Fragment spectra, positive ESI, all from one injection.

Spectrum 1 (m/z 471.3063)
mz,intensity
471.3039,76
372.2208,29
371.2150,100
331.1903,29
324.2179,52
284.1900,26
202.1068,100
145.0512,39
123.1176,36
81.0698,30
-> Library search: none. No formula scored well. Small ions: 123.1176 C9H15+, 81.0698 C6H9+. Observed at 4.9 min.

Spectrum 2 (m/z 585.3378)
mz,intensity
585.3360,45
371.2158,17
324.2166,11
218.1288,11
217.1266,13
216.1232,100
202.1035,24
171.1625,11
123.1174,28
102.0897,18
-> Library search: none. No formula scored well. Small ions: 123.1174 C9H15+. Observed at 5.6 min.

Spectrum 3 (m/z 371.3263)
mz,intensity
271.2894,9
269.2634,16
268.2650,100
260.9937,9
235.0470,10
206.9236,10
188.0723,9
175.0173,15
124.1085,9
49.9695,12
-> Ion formula C21H43N2O3+; adduct and structure open. A better scan would help confirm this. Estimated probability 0.97. Observed at 6.0 min.
Peak assignments: 268.2650 C17H34NO+

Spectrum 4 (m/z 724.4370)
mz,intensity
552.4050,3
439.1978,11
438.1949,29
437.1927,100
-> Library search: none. Candidate ion formulas, none certain: C35H67NO12P+, score 0.09. Observed at 6.1 min.

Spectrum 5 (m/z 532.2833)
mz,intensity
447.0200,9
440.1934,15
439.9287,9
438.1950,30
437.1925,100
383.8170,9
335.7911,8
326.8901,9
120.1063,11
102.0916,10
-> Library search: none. No formula scored well. Observed at 6.2 min.

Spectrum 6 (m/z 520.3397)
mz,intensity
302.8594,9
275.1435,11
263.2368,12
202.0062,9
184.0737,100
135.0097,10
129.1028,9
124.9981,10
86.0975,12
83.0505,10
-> C26H51NO7P+; most likely C26H50NO7P as [M+H]+. No structure assigned. Class: Glycerophospholipids. Estimated probability 0.83. Observed at 6.4 min.
Peak assignments: 275.1435 C20H19O+; 263.2368 C18H31O+; 184.0737 C5H15NO4P+; 86.0975 C5H12N+; 83.0505 C5H7O+

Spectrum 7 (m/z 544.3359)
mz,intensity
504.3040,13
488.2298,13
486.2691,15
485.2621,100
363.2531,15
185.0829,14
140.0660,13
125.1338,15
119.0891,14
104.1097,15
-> A weak lead: LPC 18:1, C26H52NO7P, [M+Na]+. A better scan would help confirm this. Estimated probability 0.52. Observed at 6.9 min.
Peak assignments: 504.3040 C23H48NNaO7P+ loss of C3H4; 485.2621 C23H43NaO7P+ loss of C3H9N; 125.1338 C9H17+

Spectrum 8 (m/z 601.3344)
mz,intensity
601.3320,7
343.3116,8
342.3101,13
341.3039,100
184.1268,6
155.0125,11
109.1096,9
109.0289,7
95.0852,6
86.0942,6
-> Probably LPI 18:0, C27H53O12P, as [M+H]+. Estimated probability 0.75. Observed at 7.1 min.
Peak assignments: 601.3320 C27H54O12P+ precursor; 341.3039 C21H41O3+; 109.0289 C6H5O2+; 95.0852 C7H11+

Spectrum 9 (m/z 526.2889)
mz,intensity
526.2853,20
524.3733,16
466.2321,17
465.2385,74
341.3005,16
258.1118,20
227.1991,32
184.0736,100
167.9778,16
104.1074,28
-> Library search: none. No formula scored well. Small ions: 104.1074 C5H14NO+. Commonly read as 104.1074 (choline), though other structures fit. Observed at 7.4 min.

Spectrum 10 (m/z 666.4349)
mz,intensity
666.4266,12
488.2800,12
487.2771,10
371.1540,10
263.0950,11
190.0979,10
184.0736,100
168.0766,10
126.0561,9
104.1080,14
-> C33H65NO10P+; most likely C33H64NO10P as [M+H]+. No structure assigned. Class: Glycerophospholipids. Estimated probability 0.72. Observed at 7.4 min.
Peak assignments: 666.4266 C33H65NO10P+ precursor; 184.0736 C5H15NO4P+; 126.0561 C6H8NO2+; 104.1080 C5H14NO+

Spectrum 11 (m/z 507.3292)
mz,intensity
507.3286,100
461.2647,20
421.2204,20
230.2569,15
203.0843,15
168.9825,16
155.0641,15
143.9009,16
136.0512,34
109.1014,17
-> Ion formula probably C27H48NaO7+. Another ion of the same compound would help confirm this. Much of the strong signal is not assigned to this ion. Observed at 7.4 min.

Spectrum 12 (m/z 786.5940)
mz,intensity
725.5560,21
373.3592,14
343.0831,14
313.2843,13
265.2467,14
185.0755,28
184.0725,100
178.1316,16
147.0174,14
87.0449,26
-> Ion formula C44H85NO8P+; adduct and structure open. A better scan would help confirm this. Estimated probability 0.91. Observed at 7.6 min.
Peak assignments: 184.0725 C5H15NO4P+; 87.0449 C4H7O2+

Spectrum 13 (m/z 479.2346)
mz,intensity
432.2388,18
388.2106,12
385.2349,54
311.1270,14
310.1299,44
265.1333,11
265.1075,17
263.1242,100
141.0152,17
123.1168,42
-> C22H36N2NaO8+; most likely C22H36N2O8 as [M+Na]+. No structure assigned. A better scan would help confirm this. Estimated probability 0.84. Observed at 7.7 min.
Peak assignments: 385.2349 C19H33N2O6+ loss of C3H3NaO2; 311.1270 C19H19O4+; 310.1299 C15H20NO6+; 265.1075 C14H17O5+; 123.1168 C9H15+

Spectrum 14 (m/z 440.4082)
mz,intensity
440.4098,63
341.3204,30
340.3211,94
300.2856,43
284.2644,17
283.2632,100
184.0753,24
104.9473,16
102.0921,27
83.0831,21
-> Ion formula probably C27H54NO3+. A better scan would help confirm this. Estimated probability 0.79. Observed at 7.7 min.
Peak assignments: 440.4098 C27H54NO3+ precursor; 341.3204 C25H41+ loss of C2H13NO3; 340.3211 C21H42NO2+; 283.2632 C18H35O2+; 102.0921 C5H12NO+

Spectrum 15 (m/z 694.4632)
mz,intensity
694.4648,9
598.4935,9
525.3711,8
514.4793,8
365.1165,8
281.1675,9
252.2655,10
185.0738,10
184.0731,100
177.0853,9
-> A weak lead: PS 29:0, C35H68NO10P, [M+H]+. Estimated probability 0.58. Observed at 8.1 min.
Peak assignments: 694.4648 C35H69NO10P+ precursor; 184.0731 C5H15NO4P+

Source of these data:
Study organism: Homo sapiens
MS platform: maXis
Preparation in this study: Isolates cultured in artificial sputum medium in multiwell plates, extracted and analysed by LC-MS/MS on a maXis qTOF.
Medium: artificial sputum medium
Material: culture
Project: CF Strains ASM Media
Tags: Cystic Fibrosis, isolates, pathogen
Accession: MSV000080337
